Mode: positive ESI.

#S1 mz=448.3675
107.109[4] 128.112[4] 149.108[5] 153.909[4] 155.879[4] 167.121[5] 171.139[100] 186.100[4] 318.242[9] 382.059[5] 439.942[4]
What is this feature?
Tentative composition C24H50NO6+. RT 1416 s.
Annotated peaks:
  171.139 = C10H19O2+
Possible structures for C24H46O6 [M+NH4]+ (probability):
  18% Sorbitan stearate, CCCCCCCCCCCCCCCCCC(=O)OCC(O)C1OCC(O)C1O
  82% other

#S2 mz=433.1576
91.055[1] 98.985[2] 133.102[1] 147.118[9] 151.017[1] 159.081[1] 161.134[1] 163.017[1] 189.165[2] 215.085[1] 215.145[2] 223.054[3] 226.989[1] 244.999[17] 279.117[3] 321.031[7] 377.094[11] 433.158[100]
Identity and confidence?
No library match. Candidate ion formulas, none certain: C19H31O7P2+ 0.44; C24H27NaO4P+ 0.13. Neutral losses: C4H8 to 377.094. Low-mass fragments fit 161.134 C12H17+, 147.118 C11H15+. RT 1420 s.

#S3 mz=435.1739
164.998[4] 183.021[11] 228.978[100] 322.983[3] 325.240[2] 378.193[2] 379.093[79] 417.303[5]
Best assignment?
Composition C19H33O7P2+; not identified further. A better scan would help confirm this. Much of the strong signal is not assigned to this ion. RT 1437 s.

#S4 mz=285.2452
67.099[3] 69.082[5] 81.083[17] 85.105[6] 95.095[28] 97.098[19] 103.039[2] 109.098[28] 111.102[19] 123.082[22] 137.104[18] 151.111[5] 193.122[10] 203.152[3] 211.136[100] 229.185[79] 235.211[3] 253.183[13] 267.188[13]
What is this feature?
Composition C17H33O3+; not identified further. A better scan would help confirm this. Much of the strong signal is not assigned to this ion. RT 1443 s.

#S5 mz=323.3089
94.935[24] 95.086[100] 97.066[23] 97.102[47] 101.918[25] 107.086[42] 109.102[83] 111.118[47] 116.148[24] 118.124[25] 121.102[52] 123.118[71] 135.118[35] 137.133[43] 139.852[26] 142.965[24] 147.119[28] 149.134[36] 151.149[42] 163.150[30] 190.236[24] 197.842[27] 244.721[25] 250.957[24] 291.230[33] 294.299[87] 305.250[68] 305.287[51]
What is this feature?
Tentative composition C20H39N2O+. RT 1443 s.
Annotated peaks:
  163.150 = C12H19+
  151.149 = C11H19+
  149.134 = C11H17+
  147.119 = C11H15+
  137.133 = C10H17+
  135.118 = C10H15+
  123.118 = C9H15+
  121.102 = C9H13+
  118.124 = C6H16NO+
  111.118 = C8H15+
  109.102 = C8H13+
  107.086 = C8H11+
  97.102 = C7H13+
  97.066 = C6H9O+
  95.086 = C7H11+

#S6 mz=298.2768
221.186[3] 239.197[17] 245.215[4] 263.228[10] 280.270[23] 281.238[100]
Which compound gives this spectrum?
Tentative composition C18H36NO2+. A better scan would help confirm this. Much of the strong signal is not assigned to this ion. RT 1470 s.

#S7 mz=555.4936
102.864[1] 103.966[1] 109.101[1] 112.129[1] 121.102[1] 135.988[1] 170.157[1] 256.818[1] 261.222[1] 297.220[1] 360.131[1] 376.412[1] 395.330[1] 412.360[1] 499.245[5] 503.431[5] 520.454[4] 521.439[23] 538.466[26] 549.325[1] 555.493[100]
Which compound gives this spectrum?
Tentative composition C36H63N2O2+. A better scan would help confirm this. RT 1483 s.

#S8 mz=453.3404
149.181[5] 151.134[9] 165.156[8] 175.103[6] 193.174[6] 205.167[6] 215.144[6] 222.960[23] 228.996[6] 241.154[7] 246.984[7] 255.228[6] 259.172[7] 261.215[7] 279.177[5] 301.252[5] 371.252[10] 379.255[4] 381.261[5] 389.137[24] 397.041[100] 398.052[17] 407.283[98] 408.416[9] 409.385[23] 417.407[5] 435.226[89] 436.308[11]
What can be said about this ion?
Tentative composition C30H45O3+. Much of the strong signal is not assigned to this ion. RT 1485 s.

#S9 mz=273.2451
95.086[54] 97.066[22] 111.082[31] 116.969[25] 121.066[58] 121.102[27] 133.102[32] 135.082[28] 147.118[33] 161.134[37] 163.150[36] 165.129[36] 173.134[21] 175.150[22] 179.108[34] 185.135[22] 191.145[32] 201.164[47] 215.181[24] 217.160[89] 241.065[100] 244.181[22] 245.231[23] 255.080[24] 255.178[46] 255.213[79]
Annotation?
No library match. Formula: undetermined. RT 1504 s.

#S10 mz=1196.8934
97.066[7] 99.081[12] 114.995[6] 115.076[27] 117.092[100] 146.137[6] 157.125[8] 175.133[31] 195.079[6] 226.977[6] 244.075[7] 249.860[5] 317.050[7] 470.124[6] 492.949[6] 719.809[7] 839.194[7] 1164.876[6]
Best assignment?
Tentatively CC(O)COC(C)COC(C)COC(C)COC(C)COC(C)COC(C)COC(C)COC(C)COC(C)COC(C)COC(C)COC(C)COC(C)COC(C)COC(C)COC(C)COC(C)COC(C)COC(C)CO (C60H122O21, [M+NH4]+). RT 1514 s.
Annotated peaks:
  719.809 = C50H103O+
  175.133 = C9H19O3+
  117.092 = C6H13O2+
  115.076 = C6H11O2+
  99.081 = C6H11O+
  97.066 = C6H9O+
Possible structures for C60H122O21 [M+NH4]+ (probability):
  60% CC(O)COC(C)COC(C)COC(C)COC(C)COC(C)COC(C)COC(C)COC(C)COC(C)COC(C)COC(C)COC(C)COC(C)COC(C)COC(C)COC(C)COC(C)COC(C)COC(C)CO
  40% other

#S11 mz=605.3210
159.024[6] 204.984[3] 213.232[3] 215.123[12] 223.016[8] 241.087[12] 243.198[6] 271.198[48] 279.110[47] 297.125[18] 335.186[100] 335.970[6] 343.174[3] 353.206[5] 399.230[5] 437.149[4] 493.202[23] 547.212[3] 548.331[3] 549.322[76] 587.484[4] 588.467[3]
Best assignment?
Composition C33H51O6P2+; not identified further. A better scan would help confirm this. RT 1527 s.

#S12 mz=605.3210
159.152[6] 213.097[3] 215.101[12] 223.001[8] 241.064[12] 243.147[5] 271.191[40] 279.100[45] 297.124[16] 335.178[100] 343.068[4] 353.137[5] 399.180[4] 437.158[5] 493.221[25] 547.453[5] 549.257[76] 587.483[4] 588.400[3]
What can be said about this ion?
Likely Bis (2,4-di-tert-butylphenyl) pentaerythritol diphosphite, CC(C)(C)c1ccc(OP2OCC3(CO2)COP(Oc2ccc(C(C)(C)C)cc2C(C)(C)C)OC3)c(C(C)(C)C)c1 (C33H50O6P2, [M+H]+). Class: Benzene and substituted derivatives. A better scan would help confirm this. RT 1528 s.
Annotated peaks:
  549.257 = C29H43O6P2+ (C4H8 lost)
  335.178 = C12H33O6P2+
Possible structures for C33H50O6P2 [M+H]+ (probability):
  73% Bis (2,4-di-tert-butylphenyl) pentaerythritol diphosphite, CC(C)(C)c1ccc(OP2OCC3(CO2)COP(Oc2ccc(C(C)(C)C)cc2C(C)(C)C)OC3)c(C(C)(C)C)c1
  27% other

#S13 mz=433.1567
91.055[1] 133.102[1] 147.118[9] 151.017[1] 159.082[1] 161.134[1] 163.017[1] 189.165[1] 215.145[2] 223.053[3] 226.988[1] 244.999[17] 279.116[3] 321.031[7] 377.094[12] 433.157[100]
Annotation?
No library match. Candidate ion formulas, none certain: C19H31O7P2+ 0.12. Neutral losses: C4H8 to 377.094. Low-mass fragments fit 161.134 C12H17+, 147.118 C11H15+. RT 1558 s.

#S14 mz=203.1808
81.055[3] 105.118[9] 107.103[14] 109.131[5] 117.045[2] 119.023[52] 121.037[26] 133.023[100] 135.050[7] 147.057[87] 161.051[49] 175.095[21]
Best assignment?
Composition C15H23+; not identified further. A better scan would help confirm this. Much of the strong signal is not assigned to this ion. RT 1567 s.

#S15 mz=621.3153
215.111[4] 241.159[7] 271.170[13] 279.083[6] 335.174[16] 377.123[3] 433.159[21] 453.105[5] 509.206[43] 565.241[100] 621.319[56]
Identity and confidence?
Composition C33H51O7P2+; not identified further. A better scan would help confirm this. Much of the strong signal is not assigned to this ion. RT 1590 s.

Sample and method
Organism: Mus musculus
Mass spectrometer: LTQ Orbitrap Velos
Preparation in this study: Lipid extraction from about 2x10^5 dendritic cells; LC-MS in positive ion mode on an LTQ Orbitrap Velos.
Material: dendritic cells
Time: 12 h
Treatment: mock inoculum
Method: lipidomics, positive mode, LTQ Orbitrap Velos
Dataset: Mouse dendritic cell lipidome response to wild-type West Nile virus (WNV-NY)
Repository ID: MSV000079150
